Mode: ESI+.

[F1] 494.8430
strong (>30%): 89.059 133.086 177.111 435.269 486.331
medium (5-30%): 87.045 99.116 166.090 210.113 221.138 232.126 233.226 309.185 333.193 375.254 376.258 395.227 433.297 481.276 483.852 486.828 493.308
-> Low-mass fragments fit 99.116 C7H15+, 89.059 C4H9O2+, 87.045 C4H7O2+. Commonly read as 89.059 (polyethylene glycol unit), though other structures fit. Formula: undetermined. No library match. tR 6.8 min.

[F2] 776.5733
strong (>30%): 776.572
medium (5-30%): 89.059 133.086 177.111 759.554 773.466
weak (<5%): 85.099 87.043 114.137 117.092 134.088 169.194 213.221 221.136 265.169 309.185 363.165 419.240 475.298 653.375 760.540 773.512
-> [M+NH4]+ of C38H78O14; a weak lead is CCCCCCCCCCCCOCCOCCOCCOCCOCCOCCOCCOCCOCCOCCOCCOCCOCCO or something close to it. Likely class: Organooxygen compounds. (p = 0.51). tR 6.5 min.
Annotated peaks: 87.043 C4H7O2+; 89.059 C4H9O2+; 117.092 C6H13O2+; 133.086 C6H13O3+; 169.194 C12H25+; 177.111 C8H17O4+; 213.221 C14H29O+; 221.136 C10H21O5+; 309.185 C21H25O2+; 363.165 C16H27O9+; 419.240 C24H35O6+; 760.540 C37H78NO14+; 776.572 C38H82NO14+ precursor
Candidates for C38H78O14 [M+NH4]+, with the chance of each: CCCCCCCCCCCCOCCOCCOCCOCCOCCOCCOCCOCCOCCOCCOCCOCCOCCO: 37%; other: 63%

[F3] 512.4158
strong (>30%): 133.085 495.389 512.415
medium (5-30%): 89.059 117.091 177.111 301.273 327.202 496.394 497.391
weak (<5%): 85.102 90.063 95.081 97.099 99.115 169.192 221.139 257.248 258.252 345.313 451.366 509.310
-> [M+NH4]+ of C26H54O8; a weak lead is Dodecylheptaglycol, CCCCCCCCCCCCOCCOCCOCCOCCOCCOCCOCCO or something close to it. Likely class: Organooxygen compounds. (p = 0.68). tR 6.6 min.
Annotated peaks: 89.059 C4H9O2+; 117.091 C6H13O2+; 133.085 C6H13O3+; 177.111 C8H17O4+; 221.139 C10H21O5+; 257.248 C16H33O2+; 327.202 C14H31O8+; 495.389 C26H55O8+; 512.415 C26H58NO8+ precursor
Candidates for C26H54O8 [M+NH4]+, with the chance of each: Dodecylheptaglycol, CCCCCCCCCCCCOCCOCCOCCOCCOCCOCCOCCO: 68%; other: 32%

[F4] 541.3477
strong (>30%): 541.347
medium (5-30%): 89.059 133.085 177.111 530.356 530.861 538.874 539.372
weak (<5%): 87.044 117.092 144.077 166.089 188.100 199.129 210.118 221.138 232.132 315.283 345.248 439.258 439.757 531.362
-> Low-mass fragments fit 89.059 C4H9O2+, 87.044 C4H7O2+. Commonly read as 89.059 (polyethylene glycol unit), though other structures fit. Formula: undetermined. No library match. tR 6.8 min.

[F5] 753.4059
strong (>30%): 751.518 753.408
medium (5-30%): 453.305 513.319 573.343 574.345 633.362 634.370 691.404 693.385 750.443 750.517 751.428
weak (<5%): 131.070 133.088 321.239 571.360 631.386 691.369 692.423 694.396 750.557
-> Precursor loses C2H4O2 to 693.385, C6H12O6 to 573.343. Formula: undetermined. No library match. tR 6.7 min.

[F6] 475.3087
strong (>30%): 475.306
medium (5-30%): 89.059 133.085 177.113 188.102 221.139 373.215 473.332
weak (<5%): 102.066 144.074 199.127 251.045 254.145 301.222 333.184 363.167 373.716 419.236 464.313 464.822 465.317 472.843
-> Low-mass fragments fit 89.059 C4H9O2+. Commonly read as 89.059 (polyethylene glycol unit), though other structures fit. Formula: undetermined. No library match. tR 6.8 min.

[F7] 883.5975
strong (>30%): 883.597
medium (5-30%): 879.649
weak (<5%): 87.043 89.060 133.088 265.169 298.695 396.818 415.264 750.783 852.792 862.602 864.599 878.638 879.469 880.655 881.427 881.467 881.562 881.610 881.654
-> Best ion formula, uncertain: C43H88NaO16+. Another ion of the same compound would help confirm this. tR 6.8 min.

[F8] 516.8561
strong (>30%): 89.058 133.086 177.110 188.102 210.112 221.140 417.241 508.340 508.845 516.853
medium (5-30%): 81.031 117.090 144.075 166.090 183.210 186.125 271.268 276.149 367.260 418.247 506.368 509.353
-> Low-mass fragments fit 144.075 C5H10N3O2+, 89.058 C4H9O2+. Commonly read as 89.058 (polyethylene glycol unit), though other structures fit. Formula: undetermined. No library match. tR 6.8 min.

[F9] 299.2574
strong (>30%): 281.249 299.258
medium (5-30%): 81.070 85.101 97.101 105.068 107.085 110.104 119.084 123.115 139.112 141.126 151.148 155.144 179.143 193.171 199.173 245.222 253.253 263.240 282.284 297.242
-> Composition C18H35O3+; not identified further. tR 6.7 min.

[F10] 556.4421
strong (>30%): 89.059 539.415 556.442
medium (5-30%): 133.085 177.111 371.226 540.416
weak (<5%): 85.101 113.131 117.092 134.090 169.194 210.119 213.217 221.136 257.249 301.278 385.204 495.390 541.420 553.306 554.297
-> [M+NH4]+ of C28H58O9; a weak lead is Octaethylene glycol monododecyl ether, CCCCCCCCCCCCOCCOCCOCCOCCOCCOCCOCCOCCO or something close to it. (p = 0.63). tR 6.6 min.
Annotated peaks: 85.101 C6H13+; 89.059 C4H9O2+; 113.131 C8H17+; 133.085 C6H13O3+; 169.194 C12H25+; 177.111 C8H17O4+; 371.226 C16H35O9+; 495.390 C26H55O8+; 539.415 C28H59O9+; 556.442 C28H62NO9+ precursor
Candidates for C28H58O9 [M+NH4]+, with the chance of each: Octaethylene glycol monododecyl ether, CCCCCCCCCCCCOCCOCCOCCOCCOCCOCCOCCOCCO: 63%; other: 37%

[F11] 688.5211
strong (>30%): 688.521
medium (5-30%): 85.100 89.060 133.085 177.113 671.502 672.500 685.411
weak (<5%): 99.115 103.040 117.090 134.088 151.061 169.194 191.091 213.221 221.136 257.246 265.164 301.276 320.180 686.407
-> Best ion formula, uncertain: C34H74NO12+. Likely class: Organooxygen compounds. (p = 0.81). tR 6.6 min.
Annotated peaks: 85.100 C6H13+; 89.060 C4H9O2+; 99.115 C7H15+; 117.090 C6H13O2+; 133.085 C6H13O3+; 169.194 C12H25+; 191.091 C8H15O5+; 213.221 C14H29O+; 221.136 C10H21O5+; 257.246 C16H33O2+; 265.164 C12H25O6+; 688.521 C34H74NO12+ precursor

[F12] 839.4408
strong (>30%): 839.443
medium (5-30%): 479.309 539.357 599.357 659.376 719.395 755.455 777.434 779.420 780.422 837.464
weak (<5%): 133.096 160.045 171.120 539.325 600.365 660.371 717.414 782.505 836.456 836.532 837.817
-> Best ion formula, uncertain: C41H68NaO16+. This scan alone may not settle the call. (p = 0.78). tR 6.8 min.
Annotated peaks: 479.309 C29H44NaO4+; 659.376 C35H56NaO10+; 777.434 C40H66NaO13+; 839.443 C41H68NaO16+ precursor

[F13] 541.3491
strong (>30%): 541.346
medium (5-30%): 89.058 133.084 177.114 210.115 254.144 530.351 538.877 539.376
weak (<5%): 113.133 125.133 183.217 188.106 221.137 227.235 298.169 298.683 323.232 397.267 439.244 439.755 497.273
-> Low-mass fragments fit 125.133 C9H17+, 113.133 C8H17+, 89.058 C4H9O2+. Commonly read as 89.058 (polyethylene glycol unit), though other structures fit. Formula: undetermined. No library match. tR 6.8 min.

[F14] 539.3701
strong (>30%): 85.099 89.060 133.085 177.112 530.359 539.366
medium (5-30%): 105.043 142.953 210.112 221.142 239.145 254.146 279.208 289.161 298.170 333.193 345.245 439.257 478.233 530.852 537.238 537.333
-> Low-mass fragments fit 89.060 C4H9O2+. Commonly read as 89.060 (polyethylene glycol unit), though other structures fit. Formula: undetermined. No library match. tR 6.8 min.

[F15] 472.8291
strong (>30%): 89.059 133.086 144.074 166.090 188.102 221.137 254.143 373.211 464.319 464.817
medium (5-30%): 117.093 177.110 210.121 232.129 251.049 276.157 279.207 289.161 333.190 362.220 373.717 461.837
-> Low-mass fragments fit 89.059 C4H9O2+. Commonly read as 89.059 (polyethylene glycol unit), though other structures fit. Formula: undetermined. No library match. tR 6.8 min.

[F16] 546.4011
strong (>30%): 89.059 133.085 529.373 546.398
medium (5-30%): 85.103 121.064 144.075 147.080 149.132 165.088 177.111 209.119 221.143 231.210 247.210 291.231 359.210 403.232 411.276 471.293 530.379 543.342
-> Best ion formula, uncertain: C29H56NO8+. (p = 0.89). tR 6.5 min.
Annotated peaks: 121.064 C8H9O+; 147.080 C10H11O+; 149.132 C11H17+; 231.210 C17H27+; 291.231 C19H31O2+; 403.232 C20H35O8+; 529.373 C29H53O8+; 546.398 C29H56NO8+ precursor

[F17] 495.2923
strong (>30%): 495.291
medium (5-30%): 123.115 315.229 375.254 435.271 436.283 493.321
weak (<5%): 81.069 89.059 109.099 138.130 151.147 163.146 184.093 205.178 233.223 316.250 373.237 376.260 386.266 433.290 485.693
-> Best ion formula, uncertain: C27H43O8+. This scan alone may not settle the call. (p = 0.78). tR 6.7 min.
Annotated peaks: 81.069 C6H9+; 151.147 C11H19+; 205.178 C11H25O3+; 315.229 C21H31O2+; 373.237 C23H33O4+; 375.254 C23H35O4+; 433.290 C26H41O5+; 435.271 C25H39O6+; 495.291 C27H43O8+ precursor

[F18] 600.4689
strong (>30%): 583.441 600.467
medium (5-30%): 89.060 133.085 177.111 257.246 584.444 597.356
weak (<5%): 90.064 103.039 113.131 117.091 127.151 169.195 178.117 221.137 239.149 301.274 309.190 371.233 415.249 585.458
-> [M+NH4]+ of C30H62O10; a weak lead is Polidocanol, CCCCCCCCCCCCOCCOCCOCCOCCOCCOCCOCCOCCOCCO or something close to it. Likely class: Organooxygen compounds. (p = 0.55). tR 6.6 min.
Annotated peaks: 89.060 C4H9O2+; 103.039 C4H7O3+; 113.131 C8H17+; 117.091 C6H13O2+; 133.085 C6H13O3+; 169.195 C12H25+; 177.111 C8H17O4+; 221.137 C10H21O5+; 239.149 C10H23O6+; 257.246 C16H33O2+; 309.190 C14H29O7+; 415.249 C18H39O10+; 583.441 C30H63O10+; 600.467 C30H66NO10+ precursor
Candidates for C30H62O10 [M+NH4]+, with the chance of each: Polidocanol, CCCCCCCCCCCCOCCOCCOCCOCCOCCOCCOCCOCCOCCO: 55%; other: 45%

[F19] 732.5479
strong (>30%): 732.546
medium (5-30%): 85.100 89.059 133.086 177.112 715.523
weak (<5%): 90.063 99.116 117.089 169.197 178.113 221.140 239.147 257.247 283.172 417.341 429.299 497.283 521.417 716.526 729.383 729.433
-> [M+NH4]+ of C36H74O13; a weak lead is CCCCCCCCCCCCOCCOCCOCCOCCOCCOCCOCCOCCOCCOCCOCCOCCO or something close to it. Likely class: Organooxygen compounds. (p = 0.51). tR 6.6 min.
Annotated peaks: 85.100 C6H13+; 89.059 C4H9O2+; 99.116 C7H15+; 133.086 C6H13O3+; 177.112 C8H17O4+; 239.147 C10H23O6+; 257.247 C16H33O2+; 283.172 C12H27O7+; 715.523 C36H75O13+; 732.546 C36H78NO13+ precursor
Candidates for C36H74O13 [M+NH4]+, with the chance of each: CCCCCCCCCCCCOCCOCCOCCOCCOCCOCCOCCOCCOCCOCCOCCOCCO: 42%; other: 58%

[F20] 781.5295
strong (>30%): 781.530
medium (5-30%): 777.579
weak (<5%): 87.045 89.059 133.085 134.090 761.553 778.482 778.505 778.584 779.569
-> Best ion formula, uncertain: C38H78NaO14+. Another ion of the same compound would help confirm this. tR 6.5 min.

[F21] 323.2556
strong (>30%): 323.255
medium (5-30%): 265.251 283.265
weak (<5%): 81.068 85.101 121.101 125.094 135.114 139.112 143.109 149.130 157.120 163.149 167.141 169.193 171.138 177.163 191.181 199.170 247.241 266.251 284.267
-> Best ion formula, uncertain: C18H36NaO3+. (p = 0.85). tR 6.5 min.
Annotated peaks: 81.068 C6H9+; 85.101 C6H13+; 121.101 C9H13+; 125.094 C8H13O+; 139.112 C9H15O+; 167.141 C9H20NaO+; 169.193 C12H25+; 171.138 C10H19O2+; 177.163 C13H21+; 247.241 C18H31+; 265.251 C18H33O+; 323.255 C18H36NaO3+ precursor

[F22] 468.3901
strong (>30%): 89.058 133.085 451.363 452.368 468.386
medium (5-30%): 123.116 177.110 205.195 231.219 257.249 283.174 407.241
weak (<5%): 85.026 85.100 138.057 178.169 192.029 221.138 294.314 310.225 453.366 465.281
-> [M+NH4]+ of C24H50O7; a weak lead is Hexaethylene glycol monododecyl ether, CCCCCCCCCCCCOCCOCCOCCOCCOCCOCCO or something close to it. Likely class: Organooxygen compounds. (p = 0.67). tR 6.7 min.
Annotated peaks: 123.116 C9H15+; 205.195 C15H25+; 283.174 C12H27O7+; 451.363 C24H51O7+; 468.386 C24H54NO7+ precursor
Candidates for C24H50O7 [M+NH4]+, with the chance of each: Hexaethylene glycol monododecyl ether, CCCCCCCCCCCCOCCOCCOCCOCCOCCOCCO: 67%; other: 33%

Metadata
Organism or sample type: Homo sapiens
Mass spectrometer: maXis
Study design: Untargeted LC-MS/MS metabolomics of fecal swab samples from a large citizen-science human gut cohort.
Material: feces
Extract: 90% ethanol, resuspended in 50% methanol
Clinical group: unhealthy (not otherwise specified)
Dataset: AmericanGut3K dataset
